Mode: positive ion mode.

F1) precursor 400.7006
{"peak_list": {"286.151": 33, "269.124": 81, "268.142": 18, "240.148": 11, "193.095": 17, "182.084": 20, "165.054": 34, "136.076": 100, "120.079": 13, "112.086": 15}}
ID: Small ions: 136.076 C8H10NO+. Elutes at 3.4 min.

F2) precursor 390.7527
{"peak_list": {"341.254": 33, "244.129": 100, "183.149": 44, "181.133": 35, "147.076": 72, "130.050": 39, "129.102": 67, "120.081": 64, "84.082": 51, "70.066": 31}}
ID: Small ions: 147.076 C5H11N2O3+, 130.050 C5H8NO3+, 129.102 C6H13N2O+, 120.081 C8H10N+. Elutes at 3.4 min.

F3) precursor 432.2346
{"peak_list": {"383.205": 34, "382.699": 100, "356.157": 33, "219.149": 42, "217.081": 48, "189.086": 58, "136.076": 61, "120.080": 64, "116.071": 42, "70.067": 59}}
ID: Small ions: 136.076 C8H10NO+, 120.080 C8H10N+, 116.071 C5H10NO2+. Elutes at 3.4 min.

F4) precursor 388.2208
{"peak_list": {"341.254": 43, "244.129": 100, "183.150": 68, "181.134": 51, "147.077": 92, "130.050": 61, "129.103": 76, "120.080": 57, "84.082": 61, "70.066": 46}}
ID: Small ions: 147.077 C5H11N2O3+, 130.050 C5H8NO3+, 129.103 C6H13N2O+, 120.080 C8H10N+. Elutes at 3.4 min.

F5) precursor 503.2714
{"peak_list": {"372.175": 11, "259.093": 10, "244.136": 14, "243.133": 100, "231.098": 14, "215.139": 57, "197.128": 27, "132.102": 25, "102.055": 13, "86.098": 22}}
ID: [M+H]+ of C22H38N4O9; a weak lead is CC(C)CC(N)C(=O)NC(CCC(=O)O)C(=O)NC(CCC(=O)O)C(=O)NC(CC(C)C)C(=O)O or something close to it. Likely class: Polypeptides. Confidence 0.52. Elutes at 3.4 min.
Structure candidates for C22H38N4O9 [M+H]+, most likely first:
CC(C)CC(N)C(=O)NC(CCC(=O)O)C(=O)NC(CCC(=O)O)C(=O)NC(CC(C)C)C(=O)O, p=0.34
other, p=0.66
Annotated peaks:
102.055 = C4H8NO2+
132.102 = C6H14NO2+
197.128 = C10H17N2O2+
215.139 = C10H19N2O3+
231.098 = C9H15N2O5+
243.133 = C11H19N2O4+
259.093 = C10H15N2O6+
372.175 = C16H26N3O7+

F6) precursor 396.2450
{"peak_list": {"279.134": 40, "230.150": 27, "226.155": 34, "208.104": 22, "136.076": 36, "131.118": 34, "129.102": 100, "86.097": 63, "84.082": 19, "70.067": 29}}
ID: Small ions: 136.076 C8H10NO+, 131.118 C6H15N2O+, 129.102 C6H13N2O+, 86.097 C5H12N+. Elutes at 3.4 min.

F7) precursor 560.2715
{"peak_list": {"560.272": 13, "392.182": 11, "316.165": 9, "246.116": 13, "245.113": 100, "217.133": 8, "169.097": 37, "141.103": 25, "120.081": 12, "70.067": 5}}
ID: Likely CC(N)C(=O)N1CCCC1C(=O)NC(Cc1ccccc1)C(=O)N1CCCC1C(=O)NC(CCC(=O)O)C(=O)O or a close isomer (C27H37N5O8, [M+H]+). Likely class: Polypeptides. Confidence 0.78. Elutes at 3.5 min.
Structure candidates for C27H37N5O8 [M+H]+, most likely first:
CC(N)C(=O)N1CCCC1C(=O)NC(Cc1ccccc1)C(=O)N1CCCC1C(=O)NC(CCC(=O)O)C(=O)O, p=0.78
other, p=0.22
Annotated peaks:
120.081 = C8H10N+
141.103 = C7H13N2O+
169.097 = C8H13N2O2+
217.133 = C13H17N2O+
245.113 = C10H17N2O5+
316.165 = C17H22N3O3+
392.182 = C19H26N3O6+
560.272 = C27H38N5O8+ precursor

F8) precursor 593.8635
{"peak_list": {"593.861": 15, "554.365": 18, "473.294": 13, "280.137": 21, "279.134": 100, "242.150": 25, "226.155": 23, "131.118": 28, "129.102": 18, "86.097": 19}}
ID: Small ions: 131.118 C6H15N2O+, 129.102 C6H13N2O+. Elutes at 3.5 min.

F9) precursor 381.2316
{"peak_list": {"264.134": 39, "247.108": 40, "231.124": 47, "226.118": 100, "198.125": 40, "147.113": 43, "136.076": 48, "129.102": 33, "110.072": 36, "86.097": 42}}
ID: Small ions: 147.113 C6H15N2O2+, 136.076 C8H10NO+, 129.102 C6H13N2O+. Elutes at 3.5 min.

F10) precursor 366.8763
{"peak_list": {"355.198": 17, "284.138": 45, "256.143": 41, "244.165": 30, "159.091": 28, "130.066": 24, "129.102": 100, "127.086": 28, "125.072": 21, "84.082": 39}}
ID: Small ions: 130.066 C9H8N+. Elutes at 3.5 min.

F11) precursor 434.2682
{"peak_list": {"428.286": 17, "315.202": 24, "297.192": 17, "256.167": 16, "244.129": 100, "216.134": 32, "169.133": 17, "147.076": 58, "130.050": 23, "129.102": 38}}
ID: Small ions: 147.076 C5H11N2O3+, 130.050 C5H8NO3+, 129.102 C6H13N2O+. Elutes at 3.5 min.

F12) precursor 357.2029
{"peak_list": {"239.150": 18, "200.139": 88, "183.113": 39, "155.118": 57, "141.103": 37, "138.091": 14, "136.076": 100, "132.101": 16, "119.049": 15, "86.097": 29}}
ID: Small ions: 155.118 C8H15N2O+, 141.103 C7H13N2O+. Ranked ion formulas (unconfirmed): C18H25N6O2+ (91% of fragment height). Elutes at 3.5 min.

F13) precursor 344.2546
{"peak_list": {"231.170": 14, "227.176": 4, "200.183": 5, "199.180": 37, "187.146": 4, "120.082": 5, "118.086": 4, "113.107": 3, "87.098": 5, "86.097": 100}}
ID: [M+H]+ of C17H33N3O4; a weak lead is Leu-Ile-Val, CCC(C)C(NC(=O)C(N)CC(C)C)C(=O)NC(C(=O)O)C(C)C or something close to it. Confidence 0.51. Elutes at 3.5 min.
Structure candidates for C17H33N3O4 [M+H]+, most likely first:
Leu-Leu-Val, CC(C)CC(N)C(=O)NC(CC(C)C)C(=O)NC(C(=O)O)C(C)C, p=0.05
Ile-Leu-Val, CCC(C)C(N)C(=O)NC(CC(C)C)C(=O)NC(C(=O)O)C(C)C, p=0.03
Leu-Ile-Val, CCC(C)C(NC(=O)C(N)CC(C)C)C(=O)NC(C(=O)O)C(C)C, p=0.03
other, p=0.89
Annotated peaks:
86.097 = C5H12N+
120.082 = C8H10N+
199.180 = C11H23N2O+
227.176 = C12H23N2O2+
231.170 = C11H23N2O3+

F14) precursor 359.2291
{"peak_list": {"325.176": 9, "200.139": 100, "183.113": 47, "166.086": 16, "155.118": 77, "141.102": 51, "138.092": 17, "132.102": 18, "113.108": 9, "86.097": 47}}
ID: Ion C16H31N4O5+, likely [M+H]+ of C16H30N4O5; structure open. Likely class: Polypeptides. Confidence 1.00. Elutes at 3.5 min.
Structure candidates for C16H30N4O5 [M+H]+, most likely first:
Asn-Leu-Leu, CC(C)CC(NC(=O)C(CC(C)C)NC(=O)C(N)CC(N)=O)C(=O)O, p=0.30
other, p=0.70
Annotated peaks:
86.097 = C5H12N+
113.108 = C6H13N2+
132.102 = C6H14NO2+
138.092 = C8H12NO+
141.102 = C7H13N2O+
155.118 = C8H15N2O+
166.086 = C9H12NO2+
183.113 = C9H15N2O2+
200.139 = C9H18N3O2+

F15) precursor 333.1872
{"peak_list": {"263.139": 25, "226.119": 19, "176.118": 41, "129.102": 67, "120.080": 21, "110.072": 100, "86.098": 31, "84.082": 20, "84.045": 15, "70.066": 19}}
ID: Small ions: 129.102 C6H13N2O+, 120.080 C8H10N+, 84.045 C4H6NO+. Elutes at 3.5 min.

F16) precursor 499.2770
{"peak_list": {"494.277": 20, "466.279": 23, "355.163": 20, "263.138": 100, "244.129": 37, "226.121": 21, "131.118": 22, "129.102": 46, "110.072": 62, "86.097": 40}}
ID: Small ions: 131.118 C6H15N2O+, 110.072 C5H8N3+. Elutes at 3.5 min.

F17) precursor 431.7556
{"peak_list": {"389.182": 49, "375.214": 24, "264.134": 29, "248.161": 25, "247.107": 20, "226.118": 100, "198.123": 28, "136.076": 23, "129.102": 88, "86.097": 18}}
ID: Small ions: 136.076 C8H10NO+, 129.102 C6H13N2O+, 86.097 C5H12N+. Elutes at 3.5 min.

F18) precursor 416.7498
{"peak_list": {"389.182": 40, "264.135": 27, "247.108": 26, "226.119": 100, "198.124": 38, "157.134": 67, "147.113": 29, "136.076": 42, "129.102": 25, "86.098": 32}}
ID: Small ions: 157.134 C8H17N2O+, 147.113 C6H15N2O2+, 136.076 C8H10NO+. Elutes at 3.6 min.

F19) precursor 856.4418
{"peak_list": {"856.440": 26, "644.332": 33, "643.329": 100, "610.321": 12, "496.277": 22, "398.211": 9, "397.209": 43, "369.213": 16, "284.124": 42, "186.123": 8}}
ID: Ion C37H62N9O14+, likely [M+H]+ of C37H61N9O14; structure open. Likely class: Carboxylic acids and derivatives. Confidence 0.85. Elutes at 3.6 min.
Structure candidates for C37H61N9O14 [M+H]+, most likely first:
CCC(C)C(NC(=O)C(CCC(=O)O)NC(=O)CNC(=O)C1CCCN1C(=O)C(NC(=O)C(N)CC(N)=O)C(C)C)C(=O)NC(C(=O)NC(CCC(=O)O)C(=O)O)C(C)C (in silico), p=0.07
CC(C)CC(NC(=O)C(CCC(=O)O)NC(=O)CNC(=O)C1CCCN1C(=O)C(NC(=O)C(N)CC(N)=O)C(C)C)C(=O)NC(C(=O)NC(CCC(=O)O)C(=O)O)C(C)C (in silico), p=0.04
other, p=0.89
Annotated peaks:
186.123 = C8H16N3O2+
284.124 = C12H18N3O5+
643.329 = C28H47N6O11+
856.440 = C37H62N9O14+ precursor

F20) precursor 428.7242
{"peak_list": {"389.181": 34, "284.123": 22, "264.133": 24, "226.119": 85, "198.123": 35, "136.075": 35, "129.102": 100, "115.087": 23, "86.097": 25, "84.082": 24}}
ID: Small ions: 115.087 C5H11N2O+. Elutes at 3.6 min.

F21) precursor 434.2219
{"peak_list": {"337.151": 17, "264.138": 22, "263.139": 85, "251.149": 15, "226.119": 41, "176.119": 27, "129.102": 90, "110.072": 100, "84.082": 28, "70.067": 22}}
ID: Small ions: 129.102 C6H13N2O+. Elutes at 3.6 min.

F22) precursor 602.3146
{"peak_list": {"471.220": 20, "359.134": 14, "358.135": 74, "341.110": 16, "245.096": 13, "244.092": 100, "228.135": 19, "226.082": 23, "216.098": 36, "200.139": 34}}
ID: [M+H]+ of C25H43N7O10; a weak lead is CC(C)CC(NC(=O)C(CC(C)C)NC(=O)C(CC(N)=O)NC(=O)C(CCC(=O)O)NC(=O)C(N)CC(N)=O)C(=O)O or something close to it. Confidence 0.52. Elutes at 3.6 min.
Structure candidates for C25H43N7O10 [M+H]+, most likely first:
CC(C)CC(NC(=O)C(CC(C)C)NC(=O)C(CC(N)=O)NC(=O)C(CCC(=O)O)NC(=O)C(N)CC(N)=O)C(=O)O, p=0.18
CCC(C)C(NC(=O)C(CC(N)=O)NC(=O)C(CCC(=O)O)NC(=O)C(N)CC(N)=O)C(=O)NC(CC(C)C)C(=O)O (in silico), p=0.03
other, p=0.79
Annotated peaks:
200.139 = C9H18N3O2+
216.098 = C8H14N3O4+
226.082 = C9H12N3O4+
228.135 = C10H18N3O3+
244.092 = C9H14N3O5+
341.110 = C13H17N4O7+
358.135 = C13H20N5O7+
359.134 = C16H23O9+
471.220 = C19H31N6O8+

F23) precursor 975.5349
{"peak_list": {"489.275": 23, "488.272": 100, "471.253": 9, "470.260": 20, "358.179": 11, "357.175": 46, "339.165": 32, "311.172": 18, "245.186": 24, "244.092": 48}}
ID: Ion C42H75N10O16+, likely [2M+H]+ of C21H37N5O8; structure open. Another ion of the same compound would help confirm this. Confidence 0.81. Elutes at 3.6 min.
Annotated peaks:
244.092 = C7H12N6O4+•
245.186 = C12H25N2O3+

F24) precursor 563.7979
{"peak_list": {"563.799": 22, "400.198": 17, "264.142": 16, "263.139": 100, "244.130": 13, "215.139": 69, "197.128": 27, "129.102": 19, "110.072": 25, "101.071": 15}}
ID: Small ions: 110.072 C5H8N3+, 101.071 C4H9N2O+. Elutes at 3.7 min.

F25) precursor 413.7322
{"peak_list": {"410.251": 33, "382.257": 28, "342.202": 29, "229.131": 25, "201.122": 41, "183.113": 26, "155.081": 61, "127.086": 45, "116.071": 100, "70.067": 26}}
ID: Small ions: 116.071 C5H10NO2+. Elutes at 3.7 min.

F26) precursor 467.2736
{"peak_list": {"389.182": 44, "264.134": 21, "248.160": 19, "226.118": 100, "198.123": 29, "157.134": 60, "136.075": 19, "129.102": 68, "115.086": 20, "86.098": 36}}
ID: Small ions: 157.134 C8H17N2O+, 129.102 C6H13N2O+, 115.086 C5H11N2O+. Elutes at 3.7 min.

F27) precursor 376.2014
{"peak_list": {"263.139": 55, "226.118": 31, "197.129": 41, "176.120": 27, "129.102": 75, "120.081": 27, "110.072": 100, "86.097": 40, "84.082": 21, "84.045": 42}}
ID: Small ions: 120.081 C8H10N+, 84.045 C4H6NO+. Elutes at 3.7 min.

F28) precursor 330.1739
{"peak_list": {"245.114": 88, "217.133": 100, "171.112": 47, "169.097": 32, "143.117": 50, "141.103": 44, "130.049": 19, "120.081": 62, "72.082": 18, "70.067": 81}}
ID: Small ions: 141.103 C7H13N2O+, 130.049 C5H8NO3+, 120.081 C8H10N+. Elutes at 3.7 min.

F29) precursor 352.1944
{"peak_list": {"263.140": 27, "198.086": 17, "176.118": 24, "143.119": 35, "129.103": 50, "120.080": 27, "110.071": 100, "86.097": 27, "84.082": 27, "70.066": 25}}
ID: Small ions: 143.119 C7H15N2O+, 129.103 C6H13N2O+, 110.071 C5H8N3+, 86.097 C5H12N+. Elutes at 3.7 min.

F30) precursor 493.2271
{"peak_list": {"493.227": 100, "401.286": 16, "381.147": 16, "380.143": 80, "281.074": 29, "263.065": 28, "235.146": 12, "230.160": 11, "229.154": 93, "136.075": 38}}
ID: Ion formula probably C21H34N4NaO8+. Confidence 0.53. Elutes at 3.7 min.
Annotated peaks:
136.075 = C8H10NO+
229.154 = C11H21N2O3+
263.065 = C10H12N2NaO5+
380.143 = C15H23N3NaO7+
493.227 = C21H34N4NaO8+ precursor

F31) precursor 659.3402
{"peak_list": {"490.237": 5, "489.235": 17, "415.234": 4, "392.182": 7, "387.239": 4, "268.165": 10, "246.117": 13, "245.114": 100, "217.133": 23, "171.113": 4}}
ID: Likely CC(NC(=O)C(N)C(C)C)C(=O)N1CCCC1C(=O)NC(Cc1ccccc1)C(=O)N1CCCC1C(=O)NC(CCC(=O)O)C(=O)O or a close isomer (C32H46N6O9, [M+H]+). Likely class: Carboxylic acids and derivatives. Confidence 0.80. Elutes at 3.7 min.
Structure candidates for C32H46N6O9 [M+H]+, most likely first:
CC(NC(=O)C(N)C(C)C)C(=O)N1CCCC1C(=O)NC(Cc1ccccc1)C(=O)N1CCCC1C(=O)NC(CCC(=O)O)C(=O)O, p=0.80
other, p=0.20
Annotated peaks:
171.113 = C8H15N2O2+
217.133 = C13H17N2O+
268.165 = C13H22N3O3+
392.182 = C19H26N3O6+
489.235 = C24H33N4O7+

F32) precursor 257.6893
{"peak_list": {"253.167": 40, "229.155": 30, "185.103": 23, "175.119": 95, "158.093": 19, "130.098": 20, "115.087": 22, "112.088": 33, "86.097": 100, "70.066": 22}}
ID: Not annotated. Elutes at 3.7 min.

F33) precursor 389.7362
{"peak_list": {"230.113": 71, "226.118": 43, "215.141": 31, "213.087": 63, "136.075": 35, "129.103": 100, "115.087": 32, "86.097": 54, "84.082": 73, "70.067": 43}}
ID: Small ions: 129.103 C6H13N2O+, 115.087 C5H11N2O+, 86.097 C5H12N+. Elutes at 3.8 min.

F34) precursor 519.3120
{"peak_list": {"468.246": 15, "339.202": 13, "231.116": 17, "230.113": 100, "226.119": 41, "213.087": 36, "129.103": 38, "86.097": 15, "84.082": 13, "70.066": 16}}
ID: Small ions: 129.103 C6H13N2O+. Elutes at 3.8 min.

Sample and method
Source given for the study: food fermentation metagenome
Acquired on: maXis
Sample: material: havarti cheese; method: C18 RP-UHPLC, positive mode, maXis Impact; extract: ethanol; food item: havarti cheese
Dataset: GFOP - Food - Plate6 chocolate tea egg
MassIVE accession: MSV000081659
